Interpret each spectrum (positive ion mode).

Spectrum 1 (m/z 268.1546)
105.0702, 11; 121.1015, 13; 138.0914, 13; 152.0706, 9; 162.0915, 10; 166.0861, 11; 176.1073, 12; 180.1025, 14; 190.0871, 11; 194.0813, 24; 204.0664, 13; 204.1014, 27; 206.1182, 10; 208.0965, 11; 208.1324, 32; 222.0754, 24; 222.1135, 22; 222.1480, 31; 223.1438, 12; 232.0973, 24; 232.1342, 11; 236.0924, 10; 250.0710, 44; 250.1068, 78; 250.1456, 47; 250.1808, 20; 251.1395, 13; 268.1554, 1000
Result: Ion formula C14H22NO4+; adduct and structure open. Retention 160 s.

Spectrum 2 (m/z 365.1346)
138.0554, 62 <C7H8NO2+>; 157.1013, 62 <C12H13+>; 173.0961, 60 <C12H13O+>; 185.0967, 63 <C13H13O+>; 199.1126, 59 <C14H15O+>; 203.1070, 54 <C13H15O2+>; 213.0910, 57 <C14H13O2+>; 227.1072, 71 <C15H15O2+>; 229.0861, 70 <C14H13O3+>; 229.1225, 52 <C15H17O2+>; 257.1187, 56; 258.1134, 70 <C15H16NO3+>; 259.0995, 69; 275.1387, 58 <C15H19N2O3+ (loss of C2H2O4)>; 283.0998, 65; 301.1130, 111; 302.1012, 71; 303.1337, 79 <C16H19N2O4+ (loss of CH2O3)>; 305.1096, 53; 319.1249, 178; 321.1443, 68 <C16H21N2O5+ (loss of CO2)>; 329.1107, 123; 329.1473, 54; 347.0808, 65; 347.1233, 533 <C17H19N2O6+ (loss of H2O)>; 347.1612, 175; 348.1115, 91; 365.1325, 1000 <C17H21N2O7+ (precursor)>
Result: Tentative composition C17H21N2O7+. This scan alone may not settle the call. (p = 0.86). Retention 158 s.

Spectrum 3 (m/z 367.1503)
145.1014, 73 <C11H13+>; 159.0805, 69 <C11H11O+>; 173.0960, 96 <C12H13O+>; 185.0962, 81 <C13H13O+>; 187.0761, 69 <C12H11O2+>; 189.0915, 68 <C12H13O2+>; 201.0916, 81 <C13H13O2+>; 213.0912, 87 <C14H13O2+>; 215.1068, 96 <C14H15O2+>; 229.0866, 77 <C14H13O3+>; 231.1016, 69 <C14H15O3+>; 243.1006, 99; 257.0828, 76; 257.1183, 75 <C16H17O3+>; 275.0950, 78; 285.0767, 107 <C16H13O5+ (loss of CH10N2O2)>; 285.1104, 98; 303.0939, 155; 303.1288, 145; 307.1270, 75; 321.1051, 184; 321.1423, 119; 331.0874, 105; 331.1280, 264; 349.0997, 348; 349.1395, 533 <C17H21N2O6+ (loss of H2O)>; 350.1263, 145; 367.1498, 1000 <C17H23N2O7+ (precursor)>
Result: Ion formula C17H23N2O7+; adduct and structure open. This scan alone may not settle the call. (p = 0.92). Retention 157 s.

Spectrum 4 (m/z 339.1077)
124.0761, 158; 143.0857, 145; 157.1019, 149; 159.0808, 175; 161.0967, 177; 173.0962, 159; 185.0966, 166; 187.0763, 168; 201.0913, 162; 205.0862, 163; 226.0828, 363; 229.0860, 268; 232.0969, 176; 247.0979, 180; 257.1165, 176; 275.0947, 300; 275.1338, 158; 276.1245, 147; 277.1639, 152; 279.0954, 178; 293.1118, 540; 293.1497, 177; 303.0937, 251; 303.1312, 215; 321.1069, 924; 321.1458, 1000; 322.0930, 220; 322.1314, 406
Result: Tentative composition C16H19O8+. This ion alone may not settle the call. Retention 161 s.

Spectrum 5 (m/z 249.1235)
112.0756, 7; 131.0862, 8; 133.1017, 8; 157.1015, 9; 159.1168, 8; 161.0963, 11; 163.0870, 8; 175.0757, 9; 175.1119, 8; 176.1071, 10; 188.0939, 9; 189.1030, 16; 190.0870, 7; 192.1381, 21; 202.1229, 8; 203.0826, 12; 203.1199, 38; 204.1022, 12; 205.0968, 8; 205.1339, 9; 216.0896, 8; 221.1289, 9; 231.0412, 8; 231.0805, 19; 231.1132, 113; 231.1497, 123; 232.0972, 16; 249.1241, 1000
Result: Ion formula C13H17N2O3+; adduct and structure open. Retention 160 s.

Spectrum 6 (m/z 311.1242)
124.0760, 126 <C7H10NO+>; 159.0809, 158 <C11H11O+>; 161.0964, 118 <C11H13O+>; 163.0760, 134 <C10H11O2+>; 175.0755, 113 <C11H11O2+>; 176.1070, 122 <C11H14NO+>; 177.0909, 169 <C11H13O2+>; 201.0903, 139 <C13H13O2+>; 203.1046, 121; 204.1016, 177 <C12H14NO2+>; 205.0840, 143; 222.1131, 152 <C12H16NO3+ (loss of C2H3NO3)>; 229.0865, 116; 247.1025, 186; 247.1066, 198; 248.0914, 254 <C13H14NO4+ (loss of CH5NO2)>; 249.1248, 137; 250.1070, 124 <C13H16NO4+ (loss of CH3NO2)>; 265.1177, 389 <C13H17N2O4+ (loss of CH2O2)>; 266.1020, 237 <C13H16NO5+ (loss of CH3NO)>; 275.1009, 152; 275.1382, 190; 276.0867, 202 <C14H14NO5+ (loss of H2O + NH3)>; 293.1129, 827 <C14H17N2O5+ (loss of H2O)>; 293.1498, 368; 294.0979, 380 <C14H16NO6+ (loss of NH3)>; 294.1354, 138; 311.1235, 1000 <C14H19N2O6+ (precursor)>
Result: Ion C14H19N2O6+, likely [M+H]+ of C14H18N2O6; structure open. (p = 0.83). Retention 160 s.

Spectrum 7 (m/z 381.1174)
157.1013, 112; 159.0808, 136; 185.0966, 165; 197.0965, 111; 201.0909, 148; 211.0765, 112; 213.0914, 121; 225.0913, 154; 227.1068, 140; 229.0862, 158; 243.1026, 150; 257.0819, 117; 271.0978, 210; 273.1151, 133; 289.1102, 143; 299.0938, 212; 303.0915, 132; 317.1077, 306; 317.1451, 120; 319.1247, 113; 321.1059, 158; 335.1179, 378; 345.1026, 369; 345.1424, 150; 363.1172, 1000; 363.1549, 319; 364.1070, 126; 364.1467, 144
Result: Fragments with one fitting formula: 157.1013 C12H13+. Retention 158 s.

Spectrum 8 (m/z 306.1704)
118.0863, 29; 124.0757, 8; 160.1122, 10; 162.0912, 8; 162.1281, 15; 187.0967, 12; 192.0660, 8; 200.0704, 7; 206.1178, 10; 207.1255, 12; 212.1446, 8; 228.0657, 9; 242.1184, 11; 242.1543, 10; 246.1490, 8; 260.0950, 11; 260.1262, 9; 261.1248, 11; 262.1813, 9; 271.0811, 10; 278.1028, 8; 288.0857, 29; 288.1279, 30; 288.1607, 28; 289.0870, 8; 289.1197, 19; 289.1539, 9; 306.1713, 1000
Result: Tentative composition C17H24NO4+. Retention 157 s.

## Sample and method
Source given for the study: environmental samples
Mass spectrometer: Q Exactive
Study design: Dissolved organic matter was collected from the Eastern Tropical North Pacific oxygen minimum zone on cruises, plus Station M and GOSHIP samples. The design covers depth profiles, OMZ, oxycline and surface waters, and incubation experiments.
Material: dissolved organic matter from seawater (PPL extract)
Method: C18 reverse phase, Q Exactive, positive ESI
Extract: solid phase extraction (PPL), methanol
Data set: Lab ETNP 2017 and 2018
